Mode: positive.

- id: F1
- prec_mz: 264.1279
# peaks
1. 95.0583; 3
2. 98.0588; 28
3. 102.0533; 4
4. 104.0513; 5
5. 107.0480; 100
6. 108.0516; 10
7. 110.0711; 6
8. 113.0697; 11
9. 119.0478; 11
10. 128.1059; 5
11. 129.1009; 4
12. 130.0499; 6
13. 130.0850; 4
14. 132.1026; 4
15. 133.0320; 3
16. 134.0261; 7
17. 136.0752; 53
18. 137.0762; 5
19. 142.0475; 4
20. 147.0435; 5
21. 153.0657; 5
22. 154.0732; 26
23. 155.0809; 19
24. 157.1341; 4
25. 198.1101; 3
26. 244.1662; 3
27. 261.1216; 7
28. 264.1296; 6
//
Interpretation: Not annotated. RT = 99 s

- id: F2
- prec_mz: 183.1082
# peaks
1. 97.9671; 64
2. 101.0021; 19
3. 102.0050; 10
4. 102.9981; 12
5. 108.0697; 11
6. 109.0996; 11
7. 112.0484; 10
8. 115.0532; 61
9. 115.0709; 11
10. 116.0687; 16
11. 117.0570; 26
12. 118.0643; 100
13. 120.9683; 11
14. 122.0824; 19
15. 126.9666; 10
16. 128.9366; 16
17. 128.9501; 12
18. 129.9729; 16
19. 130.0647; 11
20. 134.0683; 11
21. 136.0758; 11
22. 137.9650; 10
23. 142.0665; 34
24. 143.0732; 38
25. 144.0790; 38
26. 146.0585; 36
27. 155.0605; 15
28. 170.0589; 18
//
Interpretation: Low-mass fragments fit 116.0687 C5H10NO2+. RT = 104 s

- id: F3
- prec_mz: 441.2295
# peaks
1. 102.0546; 7 "C4H8NO2+"
2. 116.0699; 37 "C5H10NO2+"
3. 130.0494; 4 "C5H8NO3+"
4. 134.0597; 5 "C8H8NO+"
5. 152.0701; 8 "C8H10NO2+"
6. 164.1075; 7 "C10H14NO+"
7. 169.1335; 100 "C9H17N2O+"
8. 170.1374; 10
9. 180.0661; 6 "C9H10NO3+"
10. 181.0978; 5 "C9H13N2O2+"
11. 197.1285; 55 "C10H17N2O2+"
12. 198.1302; 6
13. 201.1234; 6 "C9H17N2O3+"
14. 207.1495; 5 "C12H19N2O+"
15. 209.0921; 5 "C10H13N2O3+"
16. 213.1237; 8
17. 227.1025; 64 "C10H15N2O4+"
18. 228.1060; 9
19. 229.1171; 9 "C10H17N2O4+"
20. 244.1303; 7
21. 245.1131; 8
22. 251.1388; 76
23. 252.1410; 10
24. 279.1335; 14
25. 326.1710; 31 "C15H24N3O5+"
26. 327.1734; 8
27. 426.1875; 18
28. 441.2337; 14 "C20H33N4O7+ precursor"
//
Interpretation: Likely formula C20H32N4O7 ([M+H]+, ion C20H33N4O7+). Confidence 0.85. RT = 106 s

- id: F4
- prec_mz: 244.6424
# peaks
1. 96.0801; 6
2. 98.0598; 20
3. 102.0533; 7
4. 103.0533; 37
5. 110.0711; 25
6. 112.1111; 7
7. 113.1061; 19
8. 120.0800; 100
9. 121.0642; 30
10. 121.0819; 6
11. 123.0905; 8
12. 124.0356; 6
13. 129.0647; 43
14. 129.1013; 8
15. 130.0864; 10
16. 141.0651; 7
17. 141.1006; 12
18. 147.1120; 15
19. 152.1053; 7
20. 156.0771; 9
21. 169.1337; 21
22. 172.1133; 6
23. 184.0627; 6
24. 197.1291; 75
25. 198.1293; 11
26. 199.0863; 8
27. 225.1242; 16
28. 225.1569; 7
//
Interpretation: No annotation. RT = 110 s

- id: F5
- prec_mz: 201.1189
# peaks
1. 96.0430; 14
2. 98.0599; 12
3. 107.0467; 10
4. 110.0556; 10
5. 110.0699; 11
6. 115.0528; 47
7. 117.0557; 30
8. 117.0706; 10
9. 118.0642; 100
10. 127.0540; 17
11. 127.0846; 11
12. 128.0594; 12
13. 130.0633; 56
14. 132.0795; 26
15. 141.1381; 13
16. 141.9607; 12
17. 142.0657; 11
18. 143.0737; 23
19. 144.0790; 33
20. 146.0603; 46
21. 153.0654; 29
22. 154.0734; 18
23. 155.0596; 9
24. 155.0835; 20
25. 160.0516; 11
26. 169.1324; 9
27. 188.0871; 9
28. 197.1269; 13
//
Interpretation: Losses from the precursor: C3H9NO2 to 110.0556. RT = 112 s

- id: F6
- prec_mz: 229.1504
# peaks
1. 95.0590; 100 "C5H7N2+"
2. 96.0623; 7
3. 98.0574; 4
4. 107.0477; 4
5. 108.0437; 20 "C6H6NO+"
6. 110.0693; 7
7. 111.9847; 6
8. 112.0207; 5
9. 116.0702; 16 "C5H10NO2+"
10. 118.0634; 5 "C8H8N+"
11. 125.0699; 28 "C6H9N2O+"
12. 126.0739; 4
13. 129.1008; 18 "C6H13N2O+"
14. 132.1004; 4
15. 134.0962; 3
16. 138.1283; 4
17. 143.0707; 4 "C7H11O3+ (loss of C4H10N2)"
18. 153.1386; 4
19. 153.9952; 9
20. 158.0273; 27
21. 159.0287; 5
22. 172.0073; 3
23. 181.0973; 21 "C9H13N2O2+ (loss of C2H8O)"
24. 183.0574; 7
25. 183.0898; 4
26. 186.0560; 5
27. 212.0367; 62
28. 213.0421; 10
//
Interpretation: Ion formula probably C11H21N2O3+. Confidence 0.70. RT = 207 s

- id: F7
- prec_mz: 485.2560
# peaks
1. 98.0589; 3
2. 102.0538; 4
3. 120.0797; 21 "C8H10N+"
4. 126.0542; 5 "C6H8NO2+"
5. 129.0656; 11 "C5H9N2O2+"
6. 129.1013; 4 "C6H13N2O+"
7. 130.0491; 3
8. 132.1012; 34 "C6H14NO2+"
9. 147.0759; 12 "C5H11N2O3+"
10. 169.1330; 4
11. 173.0918; 3
12. 183.1493; 3
13. 197.1281; 100 "C10H17N2O2+"
14. 198.1319; 8
15. 213.1217; 3
16. 215.1391; 5 "C10H19N2O3+"
17. 217.1338; 26 "C13H17N2O+"
18. 218.1371; 3
19. 225.1230; 43 "C11H17N2O3+"
20. 226.1252; 4
21. 229.1531; 4
22. 243.1337; 85
23. 244.1303; 36
24. 245.1296; 22
25. 245.1839; 4
26. 246.1308; 4
27. 341.1821; 31
28. 342.1840; 5
//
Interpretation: Ion formula probably C22H37N4O8+. Confidence 0.63. RT = 213 s

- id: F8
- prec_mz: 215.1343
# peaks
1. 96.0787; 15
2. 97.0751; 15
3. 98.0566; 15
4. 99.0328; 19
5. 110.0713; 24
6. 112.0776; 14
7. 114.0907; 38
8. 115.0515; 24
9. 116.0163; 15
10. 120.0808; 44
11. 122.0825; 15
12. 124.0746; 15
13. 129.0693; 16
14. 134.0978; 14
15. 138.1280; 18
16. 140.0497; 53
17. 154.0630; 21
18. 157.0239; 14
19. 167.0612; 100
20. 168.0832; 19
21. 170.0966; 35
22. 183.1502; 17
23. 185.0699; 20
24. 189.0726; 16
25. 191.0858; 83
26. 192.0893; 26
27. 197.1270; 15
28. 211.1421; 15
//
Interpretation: Low-mass fragments fit 138.1280 C9H16N+. RT = 216 s

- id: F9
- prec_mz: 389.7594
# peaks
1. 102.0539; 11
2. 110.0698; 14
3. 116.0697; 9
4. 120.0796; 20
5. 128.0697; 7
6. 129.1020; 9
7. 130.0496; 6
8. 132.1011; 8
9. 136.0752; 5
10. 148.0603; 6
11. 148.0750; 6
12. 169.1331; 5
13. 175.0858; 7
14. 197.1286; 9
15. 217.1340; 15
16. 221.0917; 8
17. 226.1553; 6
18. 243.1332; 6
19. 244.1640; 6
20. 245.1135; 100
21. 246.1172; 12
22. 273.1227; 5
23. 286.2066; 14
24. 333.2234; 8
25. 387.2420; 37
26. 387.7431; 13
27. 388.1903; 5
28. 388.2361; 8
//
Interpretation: Low-mass fragments fit 116.0697 C5H10NO2+, 102.0539 C4H8NO2+. RT = 223 s

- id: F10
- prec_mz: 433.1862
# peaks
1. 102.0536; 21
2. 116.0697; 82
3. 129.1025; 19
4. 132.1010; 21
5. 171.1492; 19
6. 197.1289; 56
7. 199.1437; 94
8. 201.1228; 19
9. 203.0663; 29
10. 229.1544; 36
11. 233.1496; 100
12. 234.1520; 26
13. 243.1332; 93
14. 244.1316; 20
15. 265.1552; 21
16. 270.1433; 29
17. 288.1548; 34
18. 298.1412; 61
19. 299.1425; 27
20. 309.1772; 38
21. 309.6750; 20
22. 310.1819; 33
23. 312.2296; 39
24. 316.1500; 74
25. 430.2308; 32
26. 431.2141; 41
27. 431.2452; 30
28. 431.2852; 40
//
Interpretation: Low-mass fragments fit 116.0697 C5H10NO2+, 102.0536 C4H8NO2+. RT = 224 s

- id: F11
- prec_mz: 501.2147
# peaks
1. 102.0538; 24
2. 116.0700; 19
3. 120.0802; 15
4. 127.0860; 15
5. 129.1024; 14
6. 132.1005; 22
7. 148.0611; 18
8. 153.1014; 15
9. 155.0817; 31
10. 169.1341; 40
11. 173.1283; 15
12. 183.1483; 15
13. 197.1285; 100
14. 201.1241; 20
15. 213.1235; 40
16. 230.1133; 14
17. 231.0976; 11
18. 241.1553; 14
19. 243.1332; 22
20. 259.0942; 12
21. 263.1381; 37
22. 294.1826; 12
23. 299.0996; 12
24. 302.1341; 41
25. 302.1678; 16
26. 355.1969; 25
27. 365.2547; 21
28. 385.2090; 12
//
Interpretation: Low-mass fragments fit 116.0700 C5H10NO2+, 102.0538 C4H8NO2+. RT = 240 s

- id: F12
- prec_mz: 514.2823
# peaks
1. 102.0536; 3
2. 116.0696; 11 "C5H10NO2+"
3. 127.0856; 4 "C6H11N2O+"
4. 132.1014; 4
5. 155.0809; 19 "C7H11N2O2+"
6. 159.0765; 3
7. 169.1334; 9 "C9H17N2O+"
8. 171.1493; 16 "C9H19N2O+"
9. 172.1521; 3
10. 187.0715; 8 "C7H11N2O4+"
11. 197.1288; 14 "C10H17N2O2+"
12. 199.1441; 20 "C10H19N2O2+"
13. 200.1475; 4
14. 213.1233; 100 "C10H17N2O3+"
15. 214.1264; 20
16. 243.1341; 7
17. 254.1504; 3
18. 256.1294; 4
19. 284.1242; 22 "C12H18N3O5+"
20. 285.1277; 3
21. 302.1349; 3
22. 312.1920; 4
23. 318.1647; 3
24. 383.1932; 7
25. 397.2084; 3
26. 415.2185; 33 "C18H31N4O7+ (loss of C5H9NO)"
27. 416.2223; 6
28. 514.2872; 29 "C23H40N5O8+ precursor"
//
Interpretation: Likely formula C23H39N5O8 ([M+H]+, ion C23H40N5O8+). Confidence 0.76. RT = 245 s

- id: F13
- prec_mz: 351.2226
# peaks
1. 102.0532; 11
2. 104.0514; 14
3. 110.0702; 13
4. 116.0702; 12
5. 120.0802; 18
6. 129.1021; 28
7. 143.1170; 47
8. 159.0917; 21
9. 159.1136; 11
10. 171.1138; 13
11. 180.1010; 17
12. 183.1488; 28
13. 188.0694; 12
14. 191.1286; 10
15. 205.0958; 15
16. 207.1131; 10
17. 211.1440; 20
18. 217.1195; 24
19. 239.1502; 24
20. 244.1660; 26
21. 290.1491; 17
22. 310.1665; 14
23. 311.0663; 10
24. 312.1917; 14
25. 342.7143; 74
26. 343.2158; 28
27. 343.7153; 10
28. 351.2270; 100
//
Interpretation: Low-mass fragments fit 116.0702 C5H10NO2+, 102.0532 C4H8NO2+. RT = 261 s

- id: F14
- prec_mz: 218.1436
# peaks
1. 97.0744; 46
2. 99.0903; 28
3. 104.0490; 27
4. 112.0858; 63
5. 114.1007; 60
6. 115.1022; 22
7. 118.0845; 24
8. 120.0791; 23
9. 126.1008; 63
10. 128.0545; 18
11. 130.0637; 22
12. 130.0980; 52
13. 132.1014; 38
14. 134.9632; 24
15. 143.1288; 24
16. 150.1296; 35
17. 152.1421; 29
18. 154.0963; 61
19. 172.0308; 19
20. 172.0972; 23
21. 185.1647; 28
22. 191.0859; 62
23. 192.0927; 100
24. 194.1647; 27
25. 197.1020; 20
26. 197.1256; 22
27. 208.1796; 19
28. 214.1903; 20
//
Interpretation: Low-mass fragments fit 99.0903 C5H11N2+. RT = 269 s

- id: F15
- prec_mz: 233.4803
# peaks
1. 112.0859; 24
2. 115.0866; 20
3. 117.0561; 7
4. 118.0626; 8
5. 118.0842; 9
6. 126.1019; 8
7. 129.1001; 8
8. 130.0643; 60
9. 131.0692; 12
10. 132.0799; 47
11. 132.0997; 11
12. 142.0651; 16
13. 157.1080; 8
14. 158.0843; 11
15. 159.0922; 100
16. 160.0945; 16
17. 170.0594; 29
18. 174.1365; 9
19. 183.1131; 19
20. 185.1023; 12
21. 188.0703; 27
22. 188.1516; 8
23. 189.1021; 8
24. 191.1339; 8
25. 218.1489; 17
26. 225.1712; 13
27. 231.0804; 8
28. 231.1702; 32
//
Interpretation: No confident match or formula. RT = 270 s

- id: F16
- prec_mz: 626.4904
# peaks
1. 114.0902; 3
2. 142.0857; 7 "C7H12NO2+"
3. 183.1490; 2
4. 185.1646; 11 "C10H21N2O+"
5. 186.1680; 1
6. 196.1331; 15 "C11H18NO2+"
7. 197.1361; 2
8. 211.1450; 1
9. 212.1030; 2
10. 213.1231; 1
11. 213.1599; 19 "C11H21N2O2+"
12. 214.1624; 3
13. 217.1186; 3
14. 227.1743; 3
15. 229.1544; 7 "C11H21N2O3+"
16. 314.1706; 9
17. 315.1732; 1
18. 326.2436; 100
19. 327.2468; 15
20. 328.2490; 2
21. 379.2450; 5 "C22H35O5+"
22. 379.7454; 2
23. 427.2553; 1
24. 439.3274; 80 "C23H43N4O4+"
25. 440.3308; 18
26. 441.3339; 2
27. 553.3330; 3
28. 626.4952; 6 "C32H64N7O5+ precursor"
//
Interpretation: [M+H]+ of C32H63N7O5; a weak lead is Mevalagmapeptide B, CNC(C(=O)NC(C(=O)N(C)C(C(=O)N(C)C(C(=O)NC(C(=O)NCCCCN)C(C)C)C(C)C)C(C)C)C(C)C)C(C)C or something close to it. Confidence 0.50. RT = 283 s

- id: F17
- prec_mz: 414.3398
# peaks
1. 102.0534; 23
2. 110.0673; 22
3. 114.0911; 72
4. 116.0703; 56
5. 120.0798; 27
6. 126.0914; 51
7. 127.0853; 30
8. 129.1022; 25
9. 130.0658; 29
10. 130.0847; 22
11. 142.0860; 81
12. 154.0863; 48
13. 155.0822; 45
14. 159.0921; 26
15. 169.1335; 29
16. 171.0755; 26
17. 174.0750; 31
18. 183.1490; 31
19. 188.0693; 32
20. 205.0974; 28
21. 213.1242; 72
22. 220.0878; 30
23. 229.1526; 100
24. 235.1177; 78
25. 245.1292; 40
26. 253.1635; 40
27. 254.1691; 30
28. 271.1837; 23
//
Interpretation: Low-mass fragments fit 116.0703 C5H10NO2+, 102.0534 C4H8NO2+. RT = 284 s

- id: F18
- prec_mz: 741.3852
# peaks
1. 120.0797; 10 "C8H10N+"
2. 147.0760; 4 "C5H11N2O3+"
3. 155.0810; 25 "C7H11N2O2+"
4. 169.1331; 4 "C9H17N2O+"
5. 183.1485; 17 "C10H19N2O+"
6. 187.1075; 5 "C8H15N2O3+"
7. 211.1436; 6 "C11H19N2O2+"
8. 217.1332; 15 "C13H17N2O+"
9. 230.1134; 69
10. 231.1158; 7
11. 240.1709; 6
12. 244.1293; 41
13. 245.1288; 16
14. 252.1340; 12
15. 268.1656; 4
16. 302.1505; 8
17. 337.2234; 28
18. 338.2262; 6
19. 365.2182; 26
20. 366.2205; 5
21. 399.2034; 4
22. 440.2512; 13
23. 484.2914; 34
24. 485.2943; 9
25. 512.2867; 33
26. 513.2883; 10
27. 594.3248; 7
28. 741.3907; 100 "C36H53N8O9+ precursor"
//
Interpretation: [M+H]+ of C36H52N8O9; a weak lead is CCC(C)C(NC(=O)C1CCCN1C(=O)CNC(=O)C1CCCN1C(=O)C(N)Cc1ccccc1)C(=O)N1CCCC1C(=O)NC(CC(N)=O)C(=O)O or something close to it. Confidence 0.51. RT = 301 s.
Structure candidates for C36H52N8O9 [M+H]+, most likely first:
CCC(C)C(NC(=O)C1CCCN1C(=O)CNC(=O)C1CCCN1C(=O)C(N)Cc1ccccc1)C(=O)N1CCCC1C(=O)NC(CC(N)=O)C(=O)O (0.15)
none of these (0.85)

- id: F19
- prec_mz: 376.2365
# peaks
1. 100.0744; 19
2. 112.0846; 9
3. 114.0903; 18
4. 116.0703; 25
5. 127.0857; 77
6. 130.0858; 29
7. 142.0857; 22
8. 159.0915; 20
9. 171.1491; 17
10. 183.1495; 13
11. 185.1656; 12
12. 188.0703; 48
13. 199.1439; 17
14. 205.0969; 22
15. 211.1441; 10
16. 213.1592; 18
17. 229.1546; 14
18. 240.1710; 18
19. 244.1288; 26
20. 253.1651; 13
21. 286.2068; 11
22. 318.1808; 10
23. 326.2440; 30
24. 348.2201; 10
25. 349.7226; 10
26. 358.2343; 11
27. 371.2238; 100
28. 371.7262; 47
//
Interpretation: Low-mass fragments fit 116.0703 C5H10NO2+. RT = 314 s

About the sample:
Organism: Photorhabdus or Xenorhabdus
Instrument: impact
Preparation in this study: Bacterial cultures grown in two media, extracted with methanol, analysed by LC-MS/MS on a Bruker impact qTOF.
Sample: material: bacterial culture extract; extract: methanol; method: Bruker impact qTOF LC-MS/MS
Title: PhotoXeno Thai screen
